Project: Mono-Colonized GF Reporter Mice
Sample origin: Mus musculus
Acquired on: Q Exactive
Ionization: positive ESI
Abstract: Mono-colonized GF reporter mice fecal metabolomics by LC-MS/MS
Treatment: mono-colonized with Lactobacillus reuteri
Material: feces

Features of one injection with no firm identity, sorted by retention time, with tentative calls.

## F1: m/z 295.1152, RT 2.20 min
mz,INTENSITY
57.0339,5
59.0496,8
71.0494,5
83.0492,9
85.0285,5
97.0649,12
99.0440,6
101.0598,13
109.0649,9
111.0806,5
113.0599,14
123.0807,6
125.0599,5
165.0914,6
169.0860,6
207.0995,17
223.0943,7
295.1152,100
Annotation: Low-mass fragments fit 125.0599 C7H9O2+, 113.0599 C6H9O2+, 111.0806 C7H11O+, 109.0649 C7H9O+, 101.0598 C5H9O2+, 97.0649 C6H9O+, 85.0285 C4H5O2+, 83.0492 C5H7O+, 71.0494 C4H7O+, 59.0496 C3H7O+, 57.0339 C3H5O+.

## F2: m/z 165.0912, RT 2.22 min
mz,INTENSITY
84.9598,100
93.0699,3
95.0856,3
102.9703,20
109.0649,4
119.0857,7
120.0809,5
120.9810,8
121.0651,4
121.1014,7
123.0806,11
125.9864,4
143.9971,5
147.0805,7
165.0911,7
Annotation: Ion formula C10H13O2+; adduct and structure open. Much of the strong signal is not assigned to this ion.

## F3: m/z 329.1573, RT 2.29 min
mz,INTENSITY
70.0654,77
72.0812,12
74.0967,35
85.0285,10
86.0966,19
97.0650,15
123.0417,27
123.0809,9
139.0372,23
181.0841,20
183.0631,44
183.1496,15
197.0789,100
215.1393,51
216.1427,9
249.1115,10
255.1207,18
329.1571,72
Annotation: Low-mass fragments fit 97.0650 C6H9O+, 86.0966 C5H12N+, 85.0285 C4H5O2+, 74.0967 C4H12N+, 72.0812 C4H10N+, 70.0654 C4H8N+. Often a marker: 86.0966 (leucine or isoleucine immonium), 70.0654 (proline immonium); isomers are possible.
